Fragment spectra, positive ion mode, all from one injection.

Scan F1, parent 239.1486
[87.0441, 2]
[89.0596, 100] = C4H9O2+
[105.0697, 1]
[107.0700, 2]
[119.0853, 1]
[126.0914, 2]
[133.0654, 1]
[133.0856, 44]
[147.0804, 2]
[150.0911, 1]
[151.0963, 4]
[153.0653, 1]
[161.0960, 1]
[165.1025, 2]
[175.0738, 2]
[176.1063, 1]
[177.1125, 4] = C8H17O4+ (C2H6O2 lost)
[177.1364, 1]
[179.0678, 1]
[179.0830, 1]
[193.0848, 1]
[193.0998, 2]
[193.1347, 1]
[194.0808, 1]
[194.1168, 1]
[195.1248, 2]
[203.1206, 2]
[221.0970, 4]
[221.1289, 7]
[222.0771, 2]
[222.1121, 2]
Result: [M+H]+ of C10H22O6; best candidate, uncertain: pentaethylene glycol, OCCOCCOCCOCCOCCO. Class: Organooxygen compounds. Eluted at 2.3 min.
Chance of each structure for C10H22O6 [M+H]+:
  pentaethylene glycol, OCCOCCOCCOCCOCCO (0.66)
  other (0.34)

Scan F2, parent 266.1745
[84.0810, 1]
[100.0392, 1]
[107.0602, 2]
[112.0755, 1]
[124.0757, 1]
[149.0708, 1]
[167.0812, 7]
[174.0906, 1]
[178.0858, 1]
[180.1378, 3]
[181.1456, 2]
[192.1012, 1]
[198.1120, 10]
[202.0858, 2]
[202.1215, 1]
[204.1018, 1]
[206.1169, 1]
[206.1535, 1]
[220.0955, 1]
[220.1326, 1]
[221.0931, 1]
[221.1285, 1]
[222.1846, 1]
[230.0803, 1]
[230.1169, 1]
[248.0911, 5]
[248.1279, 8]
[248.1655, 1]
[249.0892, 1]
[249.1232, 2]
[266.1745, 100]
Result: The ion is C15H24NO3+. A better scan would help confirm this. Eluted at 2.4 min.

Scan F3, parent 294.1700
[93.0697, 1] = C7H9+
[97.0647, 1] = C6H9O+
[110.0598, 1] = C6H8NO+
[113.0595, 1] = C6H9O2+
[120.0808, 2] = C8H10N+
[137.0593, 1] = C8H9O2+
[161.0957, 1] = C11H13O+
[166.0858, 1] = C9H12NO2+
[188.1061, 1] = C12H14NO+
[203.1064, 1] = C13H15O2+ (C3H9NO2 lost)
[206.1174, 1] = C12H16NO2+ (C4H8O2 lost)
[208.1329, 1] = C12H18NO2+ (C4H6O2 lost)
[216.1012, 1] = C13H14NO2+ (C3H10O2 lost)
[220.1330, 1] = C13H18NO2+ (C3H6O2 lost)
[221.1167, 2] = C13H17O3+ (C3H7NO lost)
[230.0812, 1]
[230.1161, 1] = C14H16NO2+ (C2H8O2 lost)
[230.1531, 1] = C15H20NO+ (CH2O2 + H2O lost)
[231.1122, 1]
[232.0959, 1] = C13H14NO3+ (C3H10O lost)
[232.1333, 1] = C14H18NO2+ (C2H6O2 lost)
[234.0760, 1]
[234.1485, 1] = C14H20NO2+ (C2H4O2 lost)
[241.1065, 1]
[248.0914, 1]
[248.1267, 2] = C14H18NO3+ (C2H6O lost)
[248.1648, 1] = C15H22NO2+ (CH2O2 lost)
[249.1229, 2]
[258.1132, 2]
[259.1136, 1]
[276.0860, 3]
[276.1237, 6]
[276.1600, 3] = C16H22NO3+ (H2O lost)
[276.1958, 1]
[277.1178, 3]
[294.1691, 100] = precursor
Result: Best ion formula, uncertain: C16H24NO4+. Eluted at 2.4 min.

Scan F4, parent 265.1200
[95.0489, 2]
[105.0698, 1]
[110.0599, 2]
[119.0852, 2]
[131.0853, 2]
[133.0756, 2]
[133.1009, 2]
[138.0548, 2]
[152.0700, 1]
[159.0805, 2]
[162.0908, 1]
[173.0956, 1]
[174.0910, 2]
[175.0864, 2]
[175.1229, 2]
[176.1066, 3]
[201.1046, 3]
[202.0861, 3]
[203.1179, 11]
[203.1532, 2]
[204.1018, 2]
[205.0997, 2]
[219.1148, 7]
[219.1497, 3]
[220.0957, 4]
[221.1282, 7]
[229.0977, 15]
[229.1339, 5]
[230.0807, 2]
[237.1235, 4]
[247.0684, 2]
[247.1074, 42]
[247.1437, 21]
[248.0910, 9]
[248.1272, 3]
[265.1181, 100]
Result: Losses from the precursor: 2 H2O to 229.0977, CH2O2 to 219.1148. Eluted at 2.4 min.

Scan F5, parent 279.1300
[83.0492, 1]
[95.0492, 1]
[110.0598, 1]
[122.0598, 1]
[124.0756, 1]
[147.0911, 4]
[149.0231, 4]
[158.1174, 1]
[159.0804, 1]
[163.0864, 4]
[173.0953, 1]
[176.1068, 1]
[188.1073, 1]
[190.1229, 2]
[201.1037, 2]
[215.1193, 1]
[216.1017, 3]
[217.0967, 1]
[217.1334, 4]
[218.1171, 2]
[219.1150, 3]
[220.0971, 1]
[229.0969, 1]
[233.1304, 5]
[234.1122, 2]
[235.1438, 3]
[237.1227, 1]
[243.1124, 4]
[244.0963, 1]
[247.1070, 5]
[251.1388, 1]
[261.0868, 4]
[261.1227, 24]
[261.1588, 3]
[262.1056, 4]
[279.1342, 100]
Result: Small ions: 124.0756 C7H10NO+, 110.0598 C6H8NO+, 95.0492 C6H7O+. Eluted at 2.4 min.

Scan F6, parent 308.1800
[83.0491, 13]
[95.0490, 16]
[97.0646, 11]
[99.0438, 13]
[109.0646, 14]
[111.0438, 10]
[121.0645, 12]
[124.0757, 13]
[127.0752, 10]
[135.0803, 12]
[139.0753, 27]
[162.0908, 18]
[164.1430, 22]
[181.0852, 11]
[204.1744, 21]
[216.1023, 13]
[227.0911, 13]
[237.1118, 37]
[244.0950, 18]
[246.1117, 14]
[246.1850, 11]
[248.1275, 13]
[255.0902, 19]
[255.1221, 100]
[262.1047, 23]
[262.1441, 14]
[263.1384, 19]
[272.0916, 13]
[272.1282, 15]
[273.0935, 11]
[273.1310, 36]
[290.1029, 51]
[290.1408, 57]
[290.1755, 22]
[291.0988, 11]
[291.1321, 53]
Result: Small ions: 164.1430 C11H18N+, 135.0803 C9H11O+, 127.0752 C7H11O2+, 124.0757 C7H10NO+, 121.0645 C8H9O+, 109.0646 C7H9O+, 99.0438 C5H7O2+, 97.0646 C6H9O+, 95.0490 C6H7O+, 83.0491 C5H7O+. Eluted at 2.4 min.

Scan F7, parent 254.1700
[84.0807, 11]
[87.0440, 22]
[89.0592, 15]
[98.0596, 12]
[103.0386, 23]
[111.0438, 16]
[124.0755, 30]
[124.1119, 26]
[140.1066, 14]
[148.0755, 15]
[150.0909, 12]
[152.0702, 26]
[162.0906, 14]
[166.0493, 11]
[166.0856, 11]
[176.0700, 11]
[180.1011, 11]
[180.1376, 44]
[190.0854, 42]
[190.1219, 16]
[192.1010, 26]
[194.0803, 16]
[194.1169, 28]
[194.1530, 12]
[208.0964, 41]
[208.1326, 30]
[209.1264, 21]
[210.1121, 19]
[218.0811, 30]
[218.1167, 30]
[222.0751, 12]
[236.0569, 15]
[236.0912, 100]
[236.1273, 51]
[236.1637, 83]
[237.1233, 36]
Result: Small ions: 124.1119 C8H14N+, 89.0592 C4H9O2+, 84.0807 C5H10N+. Eluted at 2.4 min.

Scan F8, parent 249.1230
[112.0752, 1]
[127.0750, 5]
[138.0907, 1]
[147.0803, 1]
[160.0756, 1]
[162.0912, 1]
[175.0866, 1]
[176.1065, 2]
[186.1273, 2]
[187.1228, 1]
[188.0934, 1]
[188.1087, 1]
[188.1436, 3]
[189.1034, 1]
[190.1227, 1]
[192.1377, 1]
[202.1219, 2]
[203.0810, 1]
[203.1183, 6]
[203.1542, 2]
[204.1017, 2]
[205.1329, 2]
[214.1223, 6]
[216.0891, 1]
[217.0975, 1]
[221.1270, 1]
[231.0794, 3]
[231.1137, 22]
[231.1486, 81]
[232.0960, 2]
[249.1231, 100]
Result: The ion is C13H17N2O3+. Eluted at 2.4 min.
